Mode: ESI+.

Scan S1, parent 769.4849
169.136 169
170.143 26
171.150 27
184.072 91 C7H10N3O3+
197.130 339 C10H17N2O2+
198.132 48
199.142 40
228.170 47
229.154 64
246.181 43 C11H24N3O3+
254.184 28
282.181 999
283.185 135
328.187 27
357.217 50
365.219 29
367.269 85
393.210 27
395.265 238
396.268 83
411.227 34
456.241 33
524.307 138
525.306 49
652.374 49 C30H50N7O9+
751.475 31
752.471 34
769.485 262 C36H65N8O10+ (precursor)
Annotation: Ion formula probably C36H65N8O10+. Observed at 395 s.

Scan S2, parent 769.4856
169.136 135
184.076 83 C12H10NO+
197.130 347 C10H17N2O2+
198.133 55
199.142 35
228.170 33
229.156 72 C11H21N2O3+
246.182 53 C11H24N3O3+
258.112 39
282.181 999
283.185 182
328.184 31
339.202 40
340.186 36
357.210 42
358.209 30
367.270 66
375.218 51
393.213 43
395.265 261
396.265 51
411.218 53
496.308 29
524.310 156
525.310 39
652.367 38
752.466 33
769.484 303 C36H65N8O10+ (precursor)
Annotation: Ion formula probably C36H65N8O10+. Observed at 397 s.

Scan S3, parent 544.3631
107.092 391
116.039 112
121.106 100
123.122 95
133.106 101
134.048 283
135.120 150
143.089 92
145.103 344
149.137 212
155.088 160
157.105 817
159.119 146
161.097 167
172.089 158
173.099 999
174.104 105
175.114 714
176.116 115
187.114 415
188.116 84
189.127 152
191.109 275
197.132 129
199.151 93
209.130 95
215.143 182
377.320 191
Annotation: Ion formula probably C32H50NO6+. Some main peaks are unassigned, so the spectrum may be mixed. Observed at 402 s.

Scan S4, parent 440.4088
102.097 89
103.099 21
165.051 22
283.263 870 C18H35O2+
284.268 156
285.265 32
300.292 213 C18H38NO2+
301.290 49
340.320 999 C21H42NO2+
341.322 251
342.330 29
440.408 403 C27H54NO3+ (precursor)
Annotation: Likely formula C27H53NO3 ([M+H]+, ion C27H54NO3+). Observed at 402 s.
Chance of each structure for C27H53NO3 [M+H]+: CCCCCCCCCCCCCCCC(=O)OCCN1C(C)(C)CC(O)CC1(C)C (in silico): 0.22; not listed: 0.78

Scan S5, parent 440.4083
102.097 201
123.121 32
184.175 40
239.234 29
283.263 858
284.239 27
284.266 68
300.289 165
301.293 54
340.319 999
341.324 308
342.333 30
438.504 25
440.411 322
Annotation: Ion formula C27H54NO3+; adduct and structure open. This scan alone may not settle the call. Observed at 404 s.

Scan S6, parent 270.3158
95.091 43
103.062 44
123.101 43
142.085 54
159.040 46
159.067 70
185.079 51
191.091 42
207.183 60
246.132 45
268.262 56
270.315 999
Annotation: Ion formula probably C18H40N+. Observed at 405 s.

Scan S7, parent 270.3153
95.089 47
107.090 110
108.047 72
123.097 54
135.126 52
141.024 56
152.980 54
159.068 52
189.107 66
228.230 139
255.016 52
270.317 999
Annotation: Ion formula probably C18H40N+. Observed at 407 s.

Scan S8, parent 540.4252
102.097 125
123.122 151
124.124 29
283.263 406 C18H35O2+
284.268 79
300.287 30
340.320 999 C21H42NO2+
341.324 236
342.326 27
366.335 48
537.614 88
540.421 78
Annotation: Likely formula C31H57NO6 ([M+H]+, ion C31H58NO6+). Class: Fatty Acyls. Observed at 409 s.
Chance of each structure for C31H57NO6 [M+H]+: CCCCCCCCCCCCCCCC(=O)OCCN1C(C)(C)CC(OC(=O)CCC(=O)O)CC1(C)C (in silico): 0.23; not listed: 0.77

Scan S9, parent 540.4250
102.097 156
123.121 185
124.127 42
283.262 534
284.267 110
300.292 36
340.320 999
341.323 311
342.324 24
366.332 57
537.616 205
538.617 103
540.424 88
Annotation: Ion formula C31H58NO6+; adduct and structure open. This scan alone may not settle the call. Observed at 410 s.

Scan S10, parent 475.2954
147.119 21
251.047 999 C12H12O4P+
252.049 134
307.108 841
308.113 137
309.115 39
363.171 545 C20H28O4P+
364.174 124
419.230 34
Annotation: [M+H]+ of C28H43O4P; best candidate, uncertain: bis(2,4-ditert-butylphenyl) hydrogen phosphate, CC(C)(C)c1ccc(OP(=O)(O)Oc2ccc(C(C)(C)C)cc2C(C)(C)C)c(C(C)(C)C)c1. Class: Organic phosphoric acids and derivatives. This scan alone may not settle the call. Observed at 421 s.
Chance of each structure for C28H43O4P [M+H]+: bis(2,4-ditert-butylphenyl) hydrogen phosphate, CC(C)(C)c1ccc(OP(=O)(O)Oc2ccc(C(C)(C)C)cc2C(C)(C)C)c(C(C)(C)C)c1: 0.54; not listed: 0.46

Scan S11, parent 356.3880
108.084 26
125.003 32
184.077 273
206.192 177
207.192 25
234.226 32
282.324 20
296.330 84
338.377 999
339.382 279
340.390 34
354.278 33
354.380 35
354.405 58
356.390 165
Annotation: Ion formula C23H50NO+; adduct and structure open. This scan alone may not settle the call. Observed at 428 s.

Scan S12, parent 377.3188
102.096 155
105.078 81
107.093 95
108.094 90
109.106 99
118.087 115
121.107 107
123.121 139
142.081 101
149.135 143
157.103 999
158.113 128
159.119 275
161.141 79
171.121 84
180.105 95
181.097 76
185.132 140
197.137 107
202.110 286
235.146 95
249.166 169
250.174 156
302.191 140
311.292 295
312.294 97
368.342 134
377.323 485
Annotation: Ion formula probably C28H41+. This scan alone may not settle the call. Some main peaks are unassigned, so the spectrum may be mixed. Observed at 431 s.

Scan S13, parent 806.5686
121.106 39
146.985 560 C4H4O4P+
147.993 27
177.125 31
180.139 30
184.040 28
184.075 999 C5H15NO4P+
185.079 94
186.083 30
207.990 42
263.232 44
265.256 32
352.158 31
504.340 31
597.509 39
599.495 57
601.519 90 C39H69O4+
602.520 73 C38H68NO4+
623.363 37
623.501 328
624.505 155
625.507 29
633.507 35
693.534 27
747.499 184 C43H72O8P+ (C3H9N lost)
748.497 85 C42H71NO8P+ (C4H10 lost)
749.492 45
806.569 163 C46H81NO8P+ (precursor)
Annotation: Likely formula C46H80NO8P ([M+H]+, ion C46H81NO8P+). Observed at 434 s.

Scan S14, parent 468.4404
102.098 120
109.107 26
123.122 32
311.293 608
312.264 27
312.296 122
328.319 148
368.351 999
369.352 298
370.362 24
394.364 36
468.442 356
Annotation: Ion formula C29H58NO3+; adduct and structure open. This scan alone may not settle the call. Observed at 435 s.

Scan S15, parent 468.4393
102.097 168
123.122 46
311.295 780 C20H39O2+
312.299 165
328.320 130
329.320 30
368.351 999 C23H46NO2+
369.355 261
370.358 21
468.438 351 C29H58NO3+ (precursor)
Annotation: [M+H]+ of C29H57NO3; a weak lead is CCCCCCCCCCCCCCCCCC(=O)OCCN1C(C)(C)CC(O)CC1(C)C or something close to it. Class: Fatty Acyls. Observed at 438 s.
Chance of each structure for C29H57NO3 [M+H]+: CCCCCCCCCCCCCCCCCC(=O)OCCN1C(C)(C)CC(O)CC1(C)C: 0.63; not listed: 0.37

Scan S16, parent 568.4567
102.095 90
123.120 165
311.293 375
312.297 66
328.324 29
368.352 999 C23H46NO2+
369.356 290
370.356 48
394.370 53 C25H48NO2+
565.650 42
568.457 137 C33H62NO6+ (precursor)
Annotation: Likely formula C33H61NO6 ([M+H]+, ion C33H62NO6+). This scan alone may not settle the call. Observed at 441 s.
Chance of each structure for C33H61NO6 [M+H]+: CCCCCCCCCCCCCCCCCC(=O)OCCN1C(C)(C)CC(OC(=O)CCC(=O)O)CC1(C)C (in silico): 0.16; not listed: 0.84

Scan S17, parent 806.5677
135.121 27
146.985 999 C4H4O4P+
147.989 30
164.993 47 C2H7NaO5P+
184.074 433
263.237 32
265.254 30
376.317 23
379.284 21
447.283 21
449.301 34
451.325 44
467.253 30
601.520 226
602.521 131 C38H68NO4+
603.532 34
623.502 569
624.501 299
625.512 69
747.494 294 C41H73NaO8P+ (C3H9N lost)
748.499 119
749.496 34
806.568 288 C44H82NNaO8P+ (precursor)
Annotation: Ion formula probably C44H82NNaO8P+. Class: Glycerophospholipids. Observed at 445 s.

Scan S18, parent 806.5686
95.093 59
123.120 20
137.140 26
146.985 777 C4H4O4P+
147.981 37
164.994 53
184.076 999 C12H10NO+
185.077 63
191.150 22
207.999 39
209.114 24
263.236 37
267.151 22
321.245 20
349.191 21
465.251 32
502.325 23
504.353 24
601.517 211
602.542 84
623.500 422
624.505 177
625.492 23
641.397 21
747.496 253 C43H72O8P+ (C3H9N lost)
748.495 136 C42H71NO8P+ (C4H10 lost)
749.528 46
806.569 192 C46H81NO8P+ (precursor)
Annotation: Likely formula C46H80NO8P ([M+H]+, ion C46H81NO8P+). Class: Glycerophospholipids. Observed at 450 s.

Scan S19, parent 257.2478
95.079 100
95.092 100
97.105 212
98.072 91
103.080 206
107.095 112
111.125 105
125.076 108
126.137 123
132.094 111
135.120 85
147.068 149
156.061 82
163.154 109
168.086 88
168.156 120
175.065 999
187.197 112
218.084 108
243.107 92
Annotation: Ion formula probably C16H33O2+. This scan alone may not settle the call. Some main peaks are unassigned, so the spectrum may be mixed. Observed at 459 s.

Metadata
Organism: Trachymyrmex septentrionalis
Mass spectrometer: impact
Sample: treatment: control (PBS); extract: dichloromethane-methanol 2:1
Title: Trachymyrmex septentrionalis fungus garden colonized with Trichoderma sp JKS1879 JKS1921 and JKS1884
Keywords: Fungus garden, Trichoderma
MassIVE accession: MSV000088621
